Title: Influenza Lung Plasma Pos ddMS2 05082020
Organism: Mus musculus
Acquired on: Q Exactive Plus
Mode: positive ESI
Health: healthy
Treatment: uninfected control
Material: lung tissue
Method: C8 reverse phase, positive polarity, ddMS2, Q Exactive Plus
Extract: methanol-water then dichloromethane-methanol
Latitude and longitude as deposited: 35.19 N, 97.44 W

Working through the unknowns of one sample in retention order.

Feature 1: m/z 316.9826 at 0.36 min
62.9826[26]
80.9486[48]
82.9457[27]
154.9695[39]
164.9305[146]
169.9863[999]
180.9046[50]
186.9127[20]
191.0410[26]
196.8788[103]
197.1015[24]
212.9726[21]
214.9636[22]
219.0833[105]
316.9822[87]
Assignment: Reads as inorganic or metal-containing ion. (p = 0.80)

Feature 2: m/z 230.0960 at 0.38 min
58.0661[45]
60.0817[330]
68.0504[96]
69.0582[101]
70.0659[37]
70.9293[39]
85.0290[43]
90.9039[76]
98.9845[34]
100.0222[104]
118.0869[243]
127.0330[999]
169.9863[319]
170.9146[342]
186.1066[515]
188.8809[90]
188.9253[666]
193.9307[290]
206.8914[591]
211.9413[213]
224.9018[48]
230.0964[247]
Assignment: The ion is C9H16N3O2S+.

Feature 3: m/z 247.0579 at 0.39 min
57.0345[22]
60.0817[34]
67.0551[21]
70.0660[31]
72.0816[47]
75.0448[34]
79.0549[21]
84.0453[28]
86.0972[24]
98.9848[999] = H4O4P+ loss of C6H12O4
104.1077[829]
118.0868[134]
130.0978[25]
144.0312[21]
167.0321[75]
173.0215[315] = C3H10O6P+ loss of C3H6O2
175.1193[21]
197.0060[31]
203.0536[23]
203.1045[29]
215.0175[43]
Assignment: Ion C6H16O8P+, likely [M+H]+ of C6H15O8P; structure open. (p = 0.89).
Structure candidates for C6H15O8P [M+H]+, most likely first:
- 48% glycero-3-phospho-(1'-glycerol), O=P(O)(OCC(O)CO)OCC(O)CO
- 13% bis(1,3-dihydroxypropan-2-yl) hydrogen phosphate, O=P(O)(OC(CO)CO)OC(CO)CO
- 4% O=P(O)(OCC(O)CO)OC(CO)CO
- 35% other

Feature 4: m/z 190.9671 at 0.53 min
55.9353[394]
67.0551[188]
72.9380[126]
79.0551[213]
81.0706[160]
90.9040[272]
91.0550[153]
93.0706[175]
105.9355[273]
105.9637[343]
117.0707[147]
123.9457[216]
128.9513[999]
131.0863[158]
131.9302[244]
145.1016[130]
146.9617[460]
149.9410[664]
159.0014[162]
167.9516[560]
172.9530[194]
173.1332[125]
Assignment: Reads as inorganic or metal-containing ion. (p = 0.80)

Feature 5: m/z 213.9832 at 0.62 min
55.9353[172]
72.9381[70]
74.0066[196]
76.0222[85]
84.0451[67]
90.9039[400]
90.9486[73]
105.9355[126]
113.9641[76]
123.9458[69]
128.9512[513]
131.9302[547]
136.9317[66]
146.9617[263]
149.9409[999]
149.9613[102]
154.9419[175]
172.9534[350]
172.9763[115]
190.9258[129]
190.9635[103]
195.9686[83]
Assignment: Reads as inorganic or metal-containing ion. (p = 0.80)

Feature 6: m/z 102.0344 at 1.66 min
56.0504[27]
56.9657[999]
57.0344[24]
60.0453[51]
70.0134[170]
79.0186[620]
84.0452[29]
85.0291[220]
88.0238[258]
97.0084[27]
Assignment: Unknown.

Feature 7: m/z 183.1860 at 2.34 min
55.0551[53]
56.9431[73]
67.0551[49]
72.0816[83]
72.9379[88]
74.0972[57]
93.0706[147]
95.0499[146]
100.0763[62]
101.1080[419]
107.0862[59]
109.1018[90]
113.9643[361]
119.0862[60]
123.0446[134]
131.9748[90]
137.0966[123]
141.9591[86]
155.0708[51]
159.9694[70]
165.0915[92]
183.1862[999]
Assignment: Tentative composition C11H23N2+. This spectrum alone may not be enough to confirm it.

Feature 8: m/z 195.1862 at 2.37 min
55.0551[27] = C4H7+ loss of C8H16N2
69.0456[30] = C3H5N2+ loss of C9H18
69.0707[11]
71.0500[21]
79.0550[13] = C6H7+ loss of C6H16N2
81.0342[19]
83.0862[22] = C6H11+ loss of C6H12N2
86.0972[27] = C5H12N+ loss of C7H11N
89.0604[14]
91.0548[12] = C7H7+ loss of C5H16N2
93.0708[15] = C7H9+ loss of C5H14N2
95.0499[11]
107.0862[11]
109.9593[10]
113.1079[294] = C6H13N2+ loss of C6H10
125.0602[68]
135.0810[13]
136.0479[15]
138.0667[17]
153.0908[20]
165.0888[238]
195.1862[999] = precursor
Assignment: Tentative composition C12H23N2+. This spectrum alone may not be enough to confirm it. (p = 0.75)

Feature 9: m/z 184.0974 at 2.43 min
56.9657[80]
57.0708[412] = C4H9+ loss of C5H5NO3
65.0393[169] = C5H5+ loss of C4H9NO3
67.0551[179] = C5H7+ loss of C4H7NO3
72.0816[683] = C4H10N+ loss of C5H4O3
72.9379[79]
86.0973[168] = C5H12N+ loss of C4H2O3
92.0502[517] = C6H6N+ loss of C3H8O3
97.0654[83] = C6H9O+ loss of C3H5NO2
109.1018[119] = C8H13+ loss of CHNO3
110.0607[123] = C6H8NO+ loss of C3H6O2
113.9643[103]
114.9661[94]
120.0449[521] = C7H6NO+ loss of C2H8O2
124.0762[224] = C7H10NO+ loss of C2H4O2
125.0001[90]
125.0603[219] = C7H9O2+ loss of C2H5NO
127.1123[202]
149.0122[96]
152.0710[999] = C8H10NO2+ loss of CH4O
157.0865[109] = C8H13O3+ loss of HCN
184.0963[225] = precursor
Assignment: Tentative composition C9H14NO3+. Possibly formed in the source. (p = 0.78)

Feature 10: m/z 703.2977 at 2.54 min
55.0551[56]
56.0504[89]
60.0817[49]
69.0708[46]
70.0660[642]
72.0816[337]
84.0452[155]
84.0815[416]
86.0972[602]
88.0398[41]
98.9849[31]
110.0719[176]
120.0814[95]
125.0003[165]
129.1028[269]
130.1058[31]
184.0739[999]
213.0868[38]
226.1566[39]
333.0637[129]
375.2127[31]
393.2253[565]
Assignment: Low-mass fragments fit 120.0814 C8H10N+, 110.0719 C5H8N3+, 86.0972 C5H12N+, 84.0815 C5H10N+, 84.0452 C4H6NO+, 72.0816 C4H10N+, 70.0660 C4H8N+, 56.0504 C3H6N+, 55.0551 C4H7+. Commonly read as 110.0719 (histidine immonium), 84.0815 (lysine or pipecolate immonium), 84.0452 (glutamate or glutamine fragment), though other structures fit.

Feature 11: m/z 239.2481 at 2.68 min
55.0551[29] = C4H7+ loss of C11H24N2
57.0708[23] = C4H9+ loss of C11H22N2
59.0500[74]
67.0552[12]
69.0708[8]
81.0706[16] = C6H9+ loss of C9H22N2
83.0863[23] = C6H11+ loss of C9H20N2
91.0549[8]
95.0863[17] = C7H11+ loss of C8H20N2
98.9848[8]
101.1080[72] = C5H13N2+ loss of C10H18
105.0341[106]
121.1018[7]
125.0157[26]
126.0190[29]
130.1596[24] = C8H20N+ loss of C7H11N
157.1704[357] = C9H21N2+ loss of C6H10
163.0756[76]
180.0660[12]
208.0611[13]
221.0938[21]
239.2487[999] = precursor
Assignment: Tentative composition C15H31N2+. This spectrum alone may not be enough to confirm it. (p = 0.80).
Structure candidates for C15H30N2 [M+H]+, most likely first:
- 13% CCCCN(C=NC1CCCCC1)CCCC (in silico)
- 87% other

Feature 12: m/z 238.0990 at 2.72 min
67.0551[23]
94.0658[24]
108.0814[24]
109.0653[109] = C7H9O+ loss of C6H8ClN
109.1017[21]
119.0860[38]
125.0157[88] = C7H6Cl+ chlorobenzyl
136.1125[152] = C9H14N+ loss of C4H3ClO
137.0965[51] = C9H13O+ loss of C4H4ClN
148.0760[39]
150.1280[24]
178.1231[999] = C11H16NO+ loss of C2HCl
179.0626[25]
207.0575[27]
220.0891[35]
238.0999[78] = precursor
Assignment: Likely Ketamine, CNC1(c2ccccc2Cl)CCCCC1=O (C13H16ClNO, [M+H]+). Likely class: Benzene and substituted derivatives. (p = 0.85).
Structure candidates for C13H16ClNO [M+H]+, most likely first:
- 85% Ketamine, CNC1(c2ccccc2Cl)CCCCC1=O
- 6% 1-(2-chlorophenyl)-2-methyliminocyclohexan-1-ol, CN=C1CCCCC1(O)c1ccccc1Cl
- 9% other

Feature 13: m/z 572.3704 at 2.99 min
60.0454[27]
60.0817[156] = C3H10N+
67.0550[64] = C5H7+
71.0739[55]
79.0551[53] = C6H7+
81.0707[51] = C6H9+
86.0972[506] = C5H12N+
88.0401[99] = C3H6NO2+
91.0550[56] = C7H7+
93.0706[49] = C7H9+
95.0864[34]
98.9849[112]
104.1077[887] = C5H14NO+
105.0705[34]
106.0505[45] = C3H8NO3+
107.0862[23]
119.0861[25]
125.0004[297]
184.0740[999]
387.2897[110]
554.3609[52] = C28H54NNaO6P+ loss of H2O
572.3730[297] = precursor
Assignment: Tentative composition C28H56NNaO7P+. Likely class: Glycerophospholipids. This ion alone may not settle the call. (p = 0.89)

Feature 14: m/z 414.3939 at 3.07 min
57.0708[276] = C4H9+
70.0659[70] = C4H8N+
71.0864[29] = C5H11+
73.0293[76] = C3H5O2+
85.0292[20]
86.0969[14]
88.0764[113] = C4H10NO+
99.0446[25]
101.0604[30] = C5H9O2+
102.0921[69] = C5H12NO+
171.1384[636] = C10H19O2+
184.0736[16]
270.2797[396] = C17H36NO+ loss of C8H16O2
288.2906[14]
311.2946[25]
396.3486[21]
414.3955[999] = precursor
Assignment: Tentative composition C25H52NO3+. (p = 0.53)

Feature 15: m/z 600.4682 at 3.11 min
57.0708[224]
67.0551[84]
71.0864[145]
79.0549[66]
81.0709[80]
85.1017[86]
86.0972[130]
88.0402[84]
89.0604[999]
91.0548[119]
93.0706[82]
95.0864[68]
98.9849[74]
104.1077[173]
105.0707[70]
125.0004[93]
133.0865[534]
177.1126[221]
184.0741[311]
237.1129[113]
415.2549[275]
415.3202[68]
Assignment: Low-mass fragments fit 105.0707 C8H9+, 104.1077 C5H14NO+, 95.0864 C7H11+, 93.0706 C7H9+, 91.0548 C7H7+, 89.0604 C4H9O2+, 88.0402 C3H6NO2+, 86.0972 C5H12N+, 85.1017 C6H13+, 81.0709 C6H9+, 79.0549 C6H7+, 71.0864 C5H11+, 67.0551 C5H7+, 57.0708 C4H9+. Commonly read as 104.1077 (choline), 89.0604 (polyethylene glycol unit), though other structures fit.

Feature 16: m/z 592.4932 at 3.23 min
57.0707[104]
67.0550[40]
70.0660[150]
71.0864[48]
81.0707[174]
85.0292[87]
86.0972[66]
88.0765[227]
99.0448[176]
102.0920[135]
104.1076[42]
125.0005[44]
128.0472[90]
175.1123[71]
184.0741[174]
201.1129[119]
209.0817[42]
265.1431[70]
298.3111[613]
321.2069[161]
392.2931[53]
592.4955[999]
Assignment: Candidate ion formulas, none certain: C36H66NO5+ 0.86. If C36H66NO5+: main product ions: 321.2069 C19H29O4+, 298.3111 C19H40NO+, 209.0817 C11H13O4+, 201.1129 C10H17O4+, 175.1123 C12H15O+, 99.0448 C5H7O2+, 85.0292 C4H5O2+, 81.0707 C6H9+, 71.0864 C5H11+, 67.0550 C5H7+, 57.0707 C4H9+.

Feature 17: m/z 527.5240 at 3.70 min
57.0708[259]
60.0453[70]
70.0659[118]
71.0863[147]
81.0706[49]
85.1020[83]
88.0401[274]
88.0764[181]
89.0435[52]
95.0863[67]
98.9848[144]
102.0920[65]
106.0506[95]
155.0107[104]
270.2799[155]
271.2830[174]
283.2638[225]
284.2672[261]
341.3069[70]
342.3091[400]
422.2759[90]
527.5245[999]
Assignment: Low-mass fragments fit 106.0506 C3H8NO3+, 102.0920 C5H12NO+, 95.0863 C7H11+, 88.0764 C4H10NO+, 88.0401 C3H6NO2+, 85.1020 C6H13+, 81.0706 C6H9+, 71.0863 C5H11+, 70.0659 C4H8N+, 60.0453 C2H6NO+, 57.0708 C4H9+. Commonly read as 70.0659 (proline immonium), though other structures fit.

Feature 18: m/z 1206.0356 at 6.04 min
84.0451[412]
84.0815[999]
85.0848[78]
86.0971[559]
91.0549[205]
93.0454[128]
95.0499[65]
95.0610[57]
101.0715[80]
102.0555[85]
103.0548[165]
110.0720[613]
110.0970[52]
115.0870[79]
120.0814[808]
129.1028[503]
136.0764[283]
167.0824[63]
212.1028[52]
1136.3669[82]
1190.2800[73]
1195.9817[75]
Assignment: Low-mass fragments fit 136.0764 C8H10NO+, 120.0814 C8H10N+, 115.0870 C5H11N2O+, 110.0970 C7H12N+, 110.0720 C5H8N3+, 103.0548 C8H7+, 102.0555 C4H8NO2+, 101.0715 C4H9N2O+, 95.0610 C5H7N2+, 95.0499 C6H7O+, 93.0454 C5H5N2+, 91.0549 C7H7+, 86.0971 C5H12N+, 84.0815 C5H10N+, 84.0451 C4H6NO+. Commonly read as 136.0764 (tyrosine immonium), 120.0814 (phenylalanine immonium), 110.0720 (histidine immonium), though other structures fit.

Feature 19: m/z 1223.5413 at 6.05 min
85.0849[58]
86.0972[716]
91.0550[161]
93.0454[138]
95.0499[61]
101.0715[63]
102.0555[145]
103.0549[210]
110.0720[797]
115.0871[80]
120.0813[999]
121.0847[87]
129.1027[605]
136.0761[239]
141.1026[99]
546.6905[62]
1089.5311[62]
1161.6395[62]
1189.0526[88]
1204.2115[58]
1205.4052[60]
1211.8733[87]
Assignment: Low-mass fragments fit 120.0813 C8H10N+, 115.0871 C5H11N2O+, 110.0720 C5H8N3+, 103.0549 C8H7+, 102.0555 C4H8NO2+, 101.0715 C4H9N2O+, 95.0499 C6H7O+, 93.0454 C5H5N2+, 91.0550 C7H7+, 86.0972 C5H12N+. Commonly read as 120.0813 (phenylalanine immonium), 110.0720 (histidine immonium), 91.0550 (benzyl or tropylium), though other structures fit.

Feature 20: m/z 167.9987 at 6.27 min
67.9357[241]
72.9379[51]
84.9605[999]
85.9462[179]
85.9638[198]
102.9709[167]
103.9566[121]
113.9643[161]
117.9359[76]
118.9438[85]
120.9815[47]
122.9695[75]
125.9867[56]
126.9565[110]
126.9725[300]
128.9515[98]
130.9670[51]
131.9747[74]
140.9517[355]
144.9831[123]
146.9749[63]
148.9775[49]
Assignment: Reads as inorganic or metal-containing ion. (p = 0.80)
